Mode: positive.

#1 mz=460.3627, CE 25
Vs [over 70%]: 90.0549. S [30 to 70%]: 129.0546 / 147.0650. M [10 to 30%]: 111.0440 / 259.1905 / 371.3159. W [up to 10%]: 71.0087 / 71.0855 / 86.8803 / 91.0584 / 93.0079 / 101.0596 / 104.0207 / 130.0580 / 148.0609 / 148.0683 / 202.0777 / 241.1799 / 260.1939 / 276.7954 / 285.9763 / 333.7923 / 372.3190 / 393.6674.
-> Tentative formulas, best first: C25H50NO6+, score 0.83. Under C25H50NO6+: peaks explained: 371.3159 C22H43O4+, 259.1905 C14H27O4+, 241.1799 C14H25O3+, 147.0650 C6H11O4+, 129.0546 C6H9O3+, 111.0440 C6H7O2+, 101.0596 C5H9O2+, 71.0855 C5H11+. Retention 106 s.

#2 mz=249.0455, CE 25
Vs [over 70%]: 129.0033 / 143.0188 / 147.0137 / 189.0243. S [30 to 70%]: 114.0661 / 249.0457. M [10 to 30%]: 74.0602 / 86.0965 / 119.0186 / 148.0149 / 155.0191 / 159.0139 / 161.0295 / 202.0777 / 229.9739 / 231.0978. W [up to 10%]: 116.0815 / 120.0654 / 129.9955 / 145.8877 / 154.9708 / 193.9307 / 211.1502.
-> Precursor loses C2H4O2 to 189.0243. Retention 107 s.

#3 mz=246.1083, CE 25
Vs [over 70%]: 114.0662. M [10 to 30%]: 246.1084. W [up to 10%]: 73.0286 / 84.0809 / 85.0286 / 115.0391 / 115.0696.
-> C9H16N3O5+; most likely C9H15N3O5 as [M+H]+. No structure assigned. This scan alone may not settle the call. Confidence 0.82. Retention 109 s.
Assigned peaks: 246.1084 = C9H16N3O5+ precursor; 114.0662 = C4H8N3O+

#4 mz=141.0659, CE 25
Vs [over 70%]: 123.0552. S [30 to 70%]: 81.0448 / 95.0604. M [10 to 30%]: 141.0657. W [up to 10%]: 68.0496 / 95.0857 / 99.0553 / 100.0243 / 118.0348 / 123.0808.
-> Tentatively imidazole propionate, O=C(O)CCc1c[nH]cn1 (C6H8N2O2, [M+H]+). Confidence 0.53. Retention 111 s.
Chance of each structure for C6H8N2O2 [M+H]+: imidazole propionate, O=C(O)CCc1c[nH]cn1 (0.53); 2-(1,2-dihydropyrazin-2-yl)acetic acid, O=C(O)CC1C=NC=CN1 (0.05); something else (0.42)
Assigned peaks: 141.0657 = C6H9N2O2+ precursor; 123.0552 = C6H7N2O+; 95.0604 = C5H7N2+; 81.0448 = C4H5N2+

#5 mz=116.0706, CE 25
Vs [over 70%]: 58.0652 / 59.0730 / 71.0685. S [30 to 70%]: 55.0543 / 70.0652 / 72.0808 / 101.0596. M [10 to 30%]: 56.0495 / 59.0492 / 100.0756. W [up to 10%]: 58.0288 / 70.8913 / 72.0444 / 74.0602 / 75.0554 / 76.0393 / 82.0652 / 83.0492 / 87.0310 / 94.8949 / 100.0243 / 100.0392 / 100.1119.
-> C5H10NO2+; most likely C5H9NO2 as [M+H]+. No structure assigned. This scan alone may not settle the call. Confidence 0.87. Retention 112 s.
Chance of each structure for C5H9NO2 [M+H]+: 2-(prop-1-enylamino)acetic acid, CC=CNCC(=O)O (0.35); 2-(prop-1-en-2-ylamino)acetic acid, C=C(C)NCC(=O)O (0.12); 2,2-dimethyl-1,3-oxazolidin-5-one, CC1(C)NCC(=O)O1 (0.04); prop-2-enyl 2-aminoacetate, C=CCOC(=O)CN (0.03); something else (0.46)
Assigned peaks: 72.0808 = C4H10N+; 70.0652 = C4H8N+; 59.0492 = C3H7O+; 58.0652 = C3H8N+; 56.0495 = C3H6N+; 55.0543 = C4H7+

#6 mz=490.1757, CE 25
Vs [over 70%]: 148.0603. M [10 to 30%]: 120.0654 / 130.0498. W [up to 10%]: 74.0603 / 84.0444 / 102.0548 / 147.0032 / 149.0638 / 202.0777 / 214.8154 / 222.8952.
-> Probably not a sample metabolite as such: magnesium adduct ion, MgC17H30N4O11+. Confidence 0.56. Retention 113 s.

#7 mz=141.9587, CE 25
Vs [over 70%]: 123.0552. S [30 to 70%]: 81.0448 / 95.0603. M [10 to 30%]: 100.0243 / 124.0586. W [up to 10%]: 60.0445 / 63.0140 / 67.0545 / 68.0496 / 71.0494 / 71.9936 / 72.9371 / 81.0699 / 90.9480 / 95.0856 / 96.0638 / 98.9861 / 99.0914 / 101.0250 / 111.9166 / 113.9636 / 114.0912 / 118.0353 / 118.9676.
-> Reads as inorganic or metal-containing ion. This scan alone may not settle the call. Confidence 0.78. Retention 113 s.

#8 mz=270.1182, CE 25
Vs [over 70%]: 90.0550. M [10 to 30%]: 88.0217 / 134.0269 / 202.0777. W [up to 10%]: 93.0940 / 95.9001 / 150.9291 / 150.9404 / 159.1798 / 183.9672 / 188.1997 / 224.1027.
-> Precursor loses C6H12O6 to 90.0550. By mass alone: 90.0550 C3H8NO2+. Tentative formulas, best first: C9H20NO8+, score 0.10. Retention 113 s.

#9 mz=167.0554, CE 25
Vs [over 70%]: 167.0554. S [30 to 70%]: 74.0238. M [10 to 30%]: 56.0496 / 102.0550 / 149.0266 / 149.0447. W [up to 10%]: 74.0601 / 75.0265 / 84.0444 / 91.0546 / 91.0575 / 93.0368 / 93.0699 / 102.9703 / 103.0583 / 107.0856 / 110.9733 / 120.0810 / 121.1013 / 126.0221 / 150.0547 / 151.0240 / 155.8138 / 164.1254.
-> Reads as siloxane background ion. This scan alone may not settle the call. Confidence 0.93. Retention 113 s.

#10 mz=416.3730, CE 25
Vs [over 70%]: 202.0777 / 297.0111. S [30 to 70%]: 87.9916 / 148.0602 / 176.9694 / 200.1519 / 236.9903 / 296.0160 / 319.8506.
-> Tentative composition C24H50NO4+. Some main peaks are unassigned, so the spectrum may be mixed. Retention 114 s.

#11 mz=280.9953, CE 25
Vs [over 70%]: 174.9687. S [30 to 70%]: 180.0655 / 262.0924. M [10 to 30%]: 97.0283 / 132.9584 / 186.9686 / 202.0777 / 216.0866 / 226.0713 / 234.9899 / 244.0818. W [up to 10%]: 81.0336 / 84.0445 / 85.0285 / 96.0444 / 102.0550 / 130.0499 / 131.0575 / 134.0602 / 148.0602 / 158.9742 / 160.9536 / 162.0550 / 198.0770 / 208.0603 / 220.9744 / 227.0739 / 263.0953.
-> Precursor loses CH2O2 to 234.9899. By mass alone: 97.0283 C5H5O2+, 85.0285 C4H5O2+, 81.0336 C5H5O+. Retention 116 s.

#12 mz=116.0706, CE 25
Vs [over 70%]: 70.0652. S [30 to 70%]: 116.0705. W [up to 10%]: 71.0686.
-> Likely Proline, O=C(O)C1CCCN1 or a close isomer (C5H9NO2, [M+H]+). Likely class: Carboxylic acids and derivatives. Confidence 0.85. Retention 116 s.
Chance of each structure for C5H9NO2 [M+H]+: Proline, O=C(O)C1CCCN1 (0.46); something else (0.54)
Assigned peaks: 116.0705 = C5H10NO2+ precursor; 70.0652 = C4H8N+

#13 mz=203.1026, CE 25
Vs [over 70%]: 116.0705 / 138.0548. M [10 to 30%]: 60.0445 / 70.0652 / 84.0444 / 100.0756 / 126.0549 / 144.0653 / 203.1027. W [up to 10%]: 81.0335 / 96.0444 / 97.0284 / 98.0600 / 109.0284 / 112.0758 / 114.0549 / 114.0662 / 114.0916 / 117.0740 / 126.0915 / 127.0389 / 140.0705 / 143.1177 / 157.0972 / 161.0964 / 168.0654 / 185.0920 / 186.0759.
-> Tentatively 2-acetamido-2-deoxy-beta-d-glucosylamine, CC(=O)NC1C(N)OC(CO)C(O)C1O (C8H16N2O5, [M+H-H2O]+). Confidence 0.66. Retention 117 s.
Chance of each structure for C8H16N2O5 [M+H-H2O]+: 2-acetamido-2-deoxy-beta-d-glucosylamine, CC(=O)NC1C(N)OC(CO)C(O)C1O (0.66); something else (0.34)
Assigned peaks: 203.1027 = C8H15N2O4+ precursor; 186.0759 = C8H12NO4+; 185.0920 = C8H13N2O3+; 168.0654 = C8H10NO3+; 144.0653 = C6H10NO3+; 138.0548 = C7H8NO2+; 126.0549 = C6H8NO2+; 116.0705 = C5H10NO2+; 100.0756 = C5H10NO+; 98.0600 = C5H8NO+; 96.0444 = C5H6NO+; 84.0444 = C4H6NO+; 70.0652 = C4H8N+; 60.0445 = C2H6NO+

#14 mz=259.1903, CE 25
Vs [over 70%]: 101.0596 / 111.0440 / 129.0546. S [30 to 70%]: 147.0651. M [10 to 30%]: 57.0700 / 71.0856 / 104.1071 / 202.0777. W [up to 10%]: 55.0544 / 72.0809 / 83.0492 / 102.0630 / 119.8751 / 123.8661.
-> Likely Mono(2-ethylhexyl) adipate, CCCCC(CC)COC(=O)CCCCC(=O)O or a close isomer (C14H26O4, [M+H]+). Likely class: Fatty Acyls. Confidence 0.82. Retention 117 s.
Chance of each structure for C14H26O4 [M+H]+: Mono(2-ethylhexyl) adipate, CCCCC(CC)COC(=O)CCCCC(=O)O (0.20); Diisobutyl adipate, CC(C)COC(=O)CCCCC(=O)OCC(C)C (0.04); something else (0.76)
Assigned peaks: 147.0651 = C6H11O4+; 129.0546 = C6H9O3+; 111.0440 = C6H7O2+; 101.0596 = C5H9O2+; 83.0492 = C5H7O+; 71.0856 = C5H11+; 57.0700 = C4H9+; 55.0544 = C4H7+

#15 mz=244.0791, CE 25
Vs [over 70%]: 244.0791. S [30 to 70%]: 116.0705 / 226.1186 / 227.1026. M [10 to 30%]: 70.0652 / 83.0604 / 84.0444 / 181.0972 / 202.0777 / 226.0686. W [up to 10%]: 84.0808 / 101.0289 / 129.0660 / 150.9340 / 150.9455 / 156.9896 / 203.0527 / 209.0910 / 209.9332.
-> Tentative composition C8H15NNaO6+. Retention 120 s.

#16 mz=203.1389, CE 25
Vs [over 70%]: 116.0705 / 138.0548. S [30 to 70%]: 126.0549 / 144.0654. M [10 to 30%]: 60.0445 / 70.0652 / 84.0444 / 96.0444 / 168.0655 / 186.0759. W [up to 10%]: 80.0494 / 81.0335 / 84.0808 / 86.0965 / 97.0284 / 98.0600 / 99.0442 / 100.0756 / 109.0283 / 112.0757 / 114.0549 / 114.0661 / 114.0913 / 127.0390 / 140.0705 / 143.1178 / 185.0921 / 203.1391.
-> Ion formula C9H19N2O3+; adduct and structure open. Confidence 0.99. The spectrum may be mixed. Retention 120 s.
Assigned peaks: 203.1391 = C9H19N2O3+ precursor; 144.0654 = C6H10NO3+; 140.0705 = C7H10NO2+; 126.0549 = C6H8NO2+; 116.0705 = C5H10NO2+; 109.0283 = C6H5O2+; 100.0756 = C5H10NO+; 98.0600 = C5H8NO+; 96.0444 = C5H6NO+; 86.0965 = C5H12N+; 84.0444 = C4H6NO+; 70.0652 = C4H8N+; 60.0445 = C2H6NO+

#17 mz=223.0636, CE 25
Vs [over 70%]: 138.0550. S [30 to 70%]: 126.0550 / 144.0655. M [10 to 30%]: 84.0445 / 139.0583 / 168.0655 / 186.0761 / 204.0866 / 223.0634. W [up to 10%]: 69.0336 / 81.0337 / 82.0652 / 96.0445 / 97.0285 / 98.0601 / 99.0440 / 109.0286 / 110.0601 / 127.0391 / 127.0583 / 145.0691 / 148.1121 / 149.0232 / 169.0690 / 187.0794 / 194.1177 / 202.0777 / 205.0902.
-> By mass alone: 144.0655 C6H10NO3+, 96.0445 C5H6NO+, 84.0445 C4H6NO+. Commonly read as 84.0445 (glutamate or glutamine fragment), though other structures fit. The spectrum may be mixed. Retention 121 s.

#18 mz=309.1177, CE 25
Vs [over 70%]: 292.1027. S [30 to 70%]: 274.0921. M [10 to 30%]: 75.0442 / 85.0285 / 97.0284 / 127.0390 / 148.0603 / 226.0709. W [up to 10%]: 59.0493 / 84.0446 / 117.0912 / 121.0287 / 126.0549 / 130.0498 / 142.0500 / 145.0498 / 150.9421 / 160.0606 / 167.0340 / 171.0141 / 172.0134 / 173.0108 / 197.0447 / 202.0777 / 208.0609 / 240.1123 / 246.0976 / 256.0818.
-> Ion formula C12H21O9+; adduct and structure open. Some main peaks are unassigned, so the spectrum may be mixed. Retention 126 s.

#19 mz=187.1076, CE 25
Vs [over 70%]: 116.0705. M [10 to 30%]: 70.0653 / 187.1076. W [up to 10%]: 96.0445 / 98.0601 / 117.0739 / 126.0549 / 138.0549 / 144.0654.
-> Likely Alanyl-proline, CC(N)C(=O)N1CCCC1C(=O)O or a close isomer (C8H14N2O3, [M+H]+). Confidence 0.74. Retention 126 s.
Chance of each structure for C8H14N2O3 [M+H]+: Alanyl-proline, CC(N)C(=O)N1CCCC1C(=O)O (0.74); something else (0.26)
Assigned peaks: 187.1076 = C8H15N2O3+ precursor; 138.0549 = C7H8NO2+; 116.0705 = C5H10NO2+; 70.0653 = C4H8N+

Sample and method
Source: Homo sapiens
Instrument: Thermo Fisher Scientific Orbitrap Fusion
Sample metadata: extract: methanol; clinical group: maternal vitamin D sufficient (25-D >45 ng/mL); material: infant stool; chromatography: Reversed phase; Phenomenex Luna C18 (100 mm x 1 mm, 3-micron, 100 angstrom Pore); sample source: Infant Stool MS Ionization; vitamin d status: High
Data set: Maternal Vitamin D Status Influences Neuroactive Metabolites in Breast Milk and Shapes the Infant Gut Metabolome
